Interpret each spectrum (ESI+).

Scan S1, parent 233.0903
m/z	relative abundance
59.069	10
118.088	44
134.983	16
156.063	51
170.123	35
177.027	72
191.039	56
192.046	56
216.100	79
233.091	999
Tentative composition C8H19NaO4P+. Retention time: 0.4 min.

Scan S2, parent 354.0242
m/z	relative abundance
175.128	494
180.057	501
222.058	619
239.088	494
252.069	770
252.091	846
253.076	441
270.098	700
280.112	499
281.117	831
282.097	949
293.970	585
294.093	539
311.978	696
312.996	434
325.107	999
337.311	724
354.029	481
Losses from the precursor: C3H6 to 311.978. Retention time: 0.4 min.

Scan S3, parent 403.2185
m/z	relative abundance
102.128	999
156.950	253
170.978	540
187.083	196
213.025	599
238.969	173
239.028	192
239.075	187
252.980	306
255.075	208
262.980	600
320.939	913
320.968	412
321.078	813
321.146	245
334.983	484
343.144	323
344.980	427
By mass alone: 102.128 C6H16N+. Retention time: 0.4 min.

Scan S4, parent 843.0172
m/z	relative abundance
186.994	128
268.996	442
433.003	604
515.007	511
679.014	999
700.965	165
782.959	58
Probably not a sample metabolite as such: salt cluster ion, C20H30O20Na11+. Confidence 0.83. Retention time: 0.4 min.

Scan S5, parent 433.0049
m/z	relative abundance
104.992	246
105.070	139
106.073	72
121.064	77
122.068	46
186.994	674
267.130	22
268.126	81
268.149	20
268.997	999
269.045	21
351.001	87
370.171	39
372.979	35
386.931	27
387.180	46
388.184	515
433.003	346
Probably not a sample metabolite as such: salt cluster ion, C10H15O10Na6+. Confidence 0.83. Retention time: 0.5 min.

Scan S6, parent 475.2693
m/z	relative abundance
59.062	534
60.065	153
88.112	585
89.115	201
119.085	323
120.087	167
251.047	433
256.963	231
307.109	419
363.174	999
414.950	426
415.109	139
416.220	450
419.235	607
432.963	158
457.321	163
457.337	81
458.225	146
By mass alone: 119.085 C9H11+, 88.112 C5H14N+. Retention time: 0.8 min.

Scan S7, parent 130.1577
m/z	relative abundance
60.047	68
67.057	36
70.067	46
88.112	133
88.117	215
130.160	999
Losses from the precursor: C3H6 to 88.112. By mass alone: 88.112 C5H14N+. Retention time: 0.9 min.

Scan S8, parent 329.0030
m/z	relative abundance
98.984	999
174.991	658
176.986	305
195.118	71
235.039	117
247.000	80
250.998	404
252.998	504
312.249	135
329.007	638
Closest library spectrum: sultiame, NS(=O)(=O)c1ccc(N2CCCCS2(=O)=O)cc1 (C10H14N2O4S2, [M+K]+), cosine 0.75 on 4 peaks; too weak to name it. Retention time: 0.9 min.

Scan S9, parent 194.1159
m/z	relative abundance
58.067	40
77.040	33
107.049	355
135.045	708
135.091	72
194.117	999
By mass alone: 135.091 C8H11N2+, 107.049 C7H7O+. Retention time: 2.2 min.

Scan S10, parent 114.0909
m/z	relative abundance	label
55.018	20	C3H3O+ (C3H9N lost)
55.056	110
69.070	49	C5H9+ (CH3NO lost)
72.081	54	C4H10N+ (C2H2O lost)
77.039	26
79.055	127	C6H7+ (H2O + NH3 lost)
96.082	74
114.092	999	C6H12NO+ (precursor)
[M+H]+ of C6H11NO; best candidate, uncertain: Caprolactam, OC1=NCCCCC1. Confidence 0.69. Retention time: 2.3 min.
Chance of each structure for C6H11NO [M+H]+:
- Caprolactam, OC1=NCCCCC1 0.69
- Cyclohexanone oxime, ON=C1CCCCC1 0.07
- not listed 0.24

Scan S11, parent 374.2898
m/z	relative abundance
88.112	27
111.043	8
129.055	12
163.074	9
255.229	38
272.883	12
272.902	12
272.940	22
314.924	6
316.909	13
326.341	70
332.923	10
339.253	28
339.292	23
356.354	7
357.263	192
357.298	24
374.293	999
Losses from the precursor: NH3 to 357.263, H2O + NH3 to 339.253. By mass alone: 88.112 C5H14N+. Retention time: 3.0 min.

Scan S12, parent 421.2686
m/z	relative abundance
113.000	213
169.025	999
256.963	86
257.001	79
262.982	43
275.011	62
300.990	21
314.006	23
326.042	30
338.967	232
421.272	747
Candidate ion formulas, none certain: C21H42O6P+ (score 0.10, explains 38%). Retention time: 3.3 min.

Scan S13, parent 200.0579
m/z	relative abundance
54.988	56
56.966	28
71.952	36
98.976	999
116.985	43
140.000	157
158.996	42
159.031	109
Probably not a sample metabolite as such: calcium adduct ion, CaC7H14NO3+. Confidence 0.58. Retention time: 3.6 min.

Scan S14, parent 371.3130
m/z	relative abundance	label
57.071	46
59.063	69
71.088	61
83.050	46
88.113	32
101.060	170	C5H9O2+
111.044	242	C6H7O2+
129.054	999	C6H9O3+
147.065	358	C6H11O4+
241.181	216
259.192	287
266.998	116
268.265	58
354.269	37
355.078	124
355.219	34
356.228	37
371.314	720	C22H43O4+ (precursor)
[M+H]+ of C22H42O4; best candidate, uncertain: Di(2-ethylhexyl) adipate, CCCCC(CC)COC(=O)CCCCC(=O)OCC(CC)CCCC. This scan alone may not settle the call. Confidence 0.64. Retention time: 3.7 min.
Chance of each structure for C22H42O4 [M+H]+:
- Di(2-ethylhexyl) adipate, CCCCC(CC)COC(=O)CCCCC(=O)OCC(CC)CCCC 0.64
- Dioctyl adipate, CCCCCCCCOC(=O)CCCCC(=O)OCCCCCCCC 0.09
- not listed 0.27

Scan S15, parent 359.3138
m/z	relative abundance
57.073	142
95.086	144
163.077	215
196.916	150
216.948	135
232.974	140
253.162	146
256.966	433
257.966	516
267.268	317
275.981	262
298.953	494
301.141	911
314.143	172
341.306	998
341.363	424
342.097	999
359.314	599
Tentative composition C21H43O4+. Retention time: 3.8 min.

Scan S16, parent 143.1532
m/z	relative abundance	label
55.063	11
59.061	158	C2H7N2+ (C6H12 lost)
59.071	22
60.046	82
60.061	26
83.002	9
84.082	119
101.107	230	C5H13N2+ (C3H6 lost)
102.091	97
143.153	999	C8H19N2+ (precursor)
Ion C8H19N2+, likely [M+H]+ of C8H18N2; structure open. Class: Organonitrogen compounds. Confidence 0.87. Retention time: 3.8 min.
Chance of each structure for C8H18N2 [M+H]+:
- N,N'-di(propan-2-yl)ethene-1,2-diamine, CC(C)NC=CNC(C)C 0.06
- N,N'-di(propan-2-yl)ethanimidamide, CC(=NC(C)C)NC(C)C 0.06
- not listed 0.88

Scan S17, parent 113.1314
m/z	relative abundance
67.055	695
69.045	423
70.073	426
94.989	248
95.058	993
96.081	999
No confident match or formula. Retention time: 3.9 min.

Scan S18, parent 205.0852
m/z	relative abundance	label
65.043	74
103.007	23
105.046	35
121.026	89
127.952	39
149.023	999	C8H5O3+ (C4H8 lost)
162.125	110
169.965	120
Likely Monobutyl phthalate, CCCCOC(=O)c1ccccc1C(=O)O or a close isomer (C12H14O4, [M+H-H2O]+). Class: Benzene and substituted derivatives. Confidence 0.80. Retention time: 5.8 min.
Chance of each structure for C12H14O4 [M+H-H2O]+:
- Monobutyl phthalate, CCCCOC(=O)c1ccccc1C(=O)O 0.38
- not listed 0.62

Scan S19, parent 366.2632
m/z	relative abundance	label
88.113	999	C5H14N+
366.265	110	C21H36NO4+ (precursor)
Tentative composition C21H36NO4+. Confidence 0.83. Retention time: 5.8 min.

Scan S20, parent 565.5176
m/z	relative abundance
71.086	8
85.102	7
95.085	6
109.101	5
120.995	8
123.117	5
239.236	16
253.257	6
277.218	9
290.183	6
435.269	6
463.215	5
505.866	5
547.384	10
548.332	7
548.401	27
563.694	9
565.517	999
Tentative composition C36H69O4+. Retention time: 6.1 min.

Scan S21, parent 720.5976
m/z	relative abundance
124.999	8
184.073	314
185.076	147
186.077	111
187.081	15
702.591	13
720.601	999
Candidate ion formulas, none certain: C39H83N3O6P+ (score 0.42, explains 88%). Retention time: 6.2 min.

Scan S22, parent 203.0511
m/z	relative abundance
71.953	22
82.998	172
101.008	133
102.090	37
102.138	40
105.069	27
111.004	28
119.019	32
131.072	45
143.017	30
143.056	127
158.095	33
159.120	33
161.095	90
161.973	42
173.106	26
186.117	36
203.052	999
By mass alone: 105.069 C8H9+. Retention time: 6.6 min.

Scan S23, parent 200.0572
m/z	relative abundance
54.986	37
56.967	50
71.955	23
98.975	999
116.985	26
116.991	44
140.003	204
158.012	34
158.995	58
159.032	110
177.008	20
Probably not a sample metabolite as such: calcium adduct ion, CaC7H14NO3+. Confidence 0.58. Retention time: 6.7 min.

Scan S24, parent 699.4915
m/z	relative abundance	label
120.966	10
253.253	6
429.236	8
579.534	226	C35H72NaO4+
601.516	276	C37H70NaO4+ (H3PO4 lost)
697.229	7
699.493	999	C37H73NaO8P+ (precursor)
Ion C37H73NaO8P+, likely [M+Na]+ of C37H73O8P; structure open. Confidence 0.80. Retention time: 6.7 min.

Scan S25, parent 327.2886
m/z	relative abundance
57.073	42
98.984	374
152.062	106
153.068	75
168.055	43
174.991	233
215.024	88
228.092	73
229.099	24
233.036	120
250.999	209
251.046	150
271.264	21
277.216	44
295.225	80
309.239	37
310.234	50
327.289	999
Tentative composition C20H39O3+. This spectrum alone may not be enough to confirm it. Retention time: 6.9 min.

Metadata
Sample: run type: standard; material: lipid standards; method: QTOF positive mode
Project: Metabolomics Workbench ST000685 - GNPS - Lipidomics analysis for human liver cell lines
Tags: Metabolomics Workbench, ST000685, MS analysis
